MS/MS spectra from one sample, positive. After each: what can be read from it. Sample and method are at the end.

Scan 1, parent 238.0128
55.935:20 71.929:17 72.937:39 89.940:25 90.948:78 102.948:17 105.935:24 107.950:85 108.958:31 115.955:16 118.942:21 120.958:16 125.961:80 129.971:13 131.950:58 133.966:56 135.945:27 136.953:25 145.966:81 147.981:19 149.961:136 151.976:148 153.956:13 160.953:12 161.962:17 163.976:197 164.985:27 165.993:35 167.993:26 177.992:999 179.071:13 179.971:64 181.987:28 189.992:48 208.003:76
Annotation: Reads as inorganic or metal-containing ion. (p = 0.80). RT 2.1 min.

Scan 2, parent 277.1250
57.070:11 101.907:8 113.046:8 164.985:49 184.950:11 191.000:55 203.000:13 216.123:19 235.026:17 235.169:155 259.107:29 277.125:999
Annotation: The ion is C10H22NaO7+. Another ion of the same compound would help confirm this. RT 2.0 min.

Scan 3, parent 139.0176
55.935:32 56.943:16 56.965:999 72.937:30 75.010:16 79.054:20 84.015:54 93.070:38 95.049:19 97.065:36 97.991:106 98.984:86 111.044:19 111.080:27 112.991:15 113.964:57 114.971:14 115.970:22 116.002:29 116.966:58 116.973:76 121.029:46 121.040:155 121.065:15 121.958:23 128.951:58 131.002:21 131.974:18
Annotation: Likely calcium adduct ion: CaC4H7N2O+. (p = 0.92). RT 2.1 min.

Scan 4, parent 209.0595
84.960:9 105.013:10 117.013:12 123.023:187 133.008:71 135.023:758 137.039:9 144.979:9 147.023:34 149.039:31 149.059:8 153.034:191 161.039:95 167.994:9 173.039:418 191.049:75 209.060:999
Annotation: Neutral losses: 2 H2O to 173.039. Ranked ion formulas (unconfirmed): C14H9O2+ 0.87. RT 2.1 min.

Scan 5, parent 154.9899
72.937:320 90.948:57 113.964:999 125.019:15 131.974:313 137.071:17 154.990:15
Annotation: Reads as inorganic or metal-containing ion. (p = 0.80). RT 2.0 min.

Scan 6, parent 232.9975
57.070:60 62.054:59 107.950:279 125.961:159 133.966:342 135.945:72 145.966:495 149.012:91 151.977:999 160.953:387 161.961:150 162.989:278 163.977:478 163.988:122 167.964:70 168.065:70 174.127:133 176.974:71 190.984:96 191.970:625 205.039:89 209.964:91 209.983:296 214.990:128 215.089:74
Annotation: Reads as inorganic or metal-containing ion. (p = 0.80). RT 2.0 min.

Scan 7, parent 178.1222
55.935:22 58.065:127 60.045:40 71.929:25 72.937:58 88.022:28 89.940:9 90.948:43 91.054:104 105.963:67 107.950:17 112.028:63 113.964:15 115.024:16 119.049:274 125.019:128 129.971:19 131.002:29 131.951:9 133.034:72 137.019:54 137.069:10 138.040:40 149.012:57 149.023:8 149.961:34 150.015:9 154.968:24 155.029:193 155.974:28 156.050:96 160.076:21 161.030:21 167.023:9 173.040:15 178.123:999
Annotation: Neutral losses: C3H9N to 119.049. Best ion formula, uncertain: C11H16NO+. RT 2.0 min.

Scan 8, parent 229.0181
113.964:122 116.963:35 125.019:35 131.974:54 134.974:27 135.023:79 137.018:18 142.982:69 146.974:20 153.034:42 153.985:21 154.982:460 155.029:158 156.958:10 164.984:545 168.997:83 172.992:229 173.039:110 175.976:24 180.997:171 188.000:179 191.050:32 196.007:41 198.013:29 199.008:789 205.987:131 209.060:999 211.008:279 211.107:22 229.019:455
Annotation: Likely iron adduct ion: FeC5H17O4S+. This scan alone may not settle the call. (p = 0.87). RT 2.1 min.

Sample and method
Source: Ceratotherium simum
Instrument: Q Exactive
Preparation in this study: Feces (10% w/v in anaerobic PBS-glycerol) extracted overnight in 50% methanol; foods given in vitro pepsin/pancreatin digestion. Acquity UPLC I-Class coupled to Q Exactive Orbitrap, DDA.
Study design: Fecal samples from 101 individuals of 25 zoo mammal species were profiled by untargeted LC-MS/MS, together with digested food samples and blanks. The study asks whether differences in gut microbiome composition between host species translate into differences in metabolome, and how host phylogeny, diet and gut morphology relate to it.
Material: feces
Method: LC-MS/MS, Q Exactive, DDA
Extract: 50% methanol
Dataset: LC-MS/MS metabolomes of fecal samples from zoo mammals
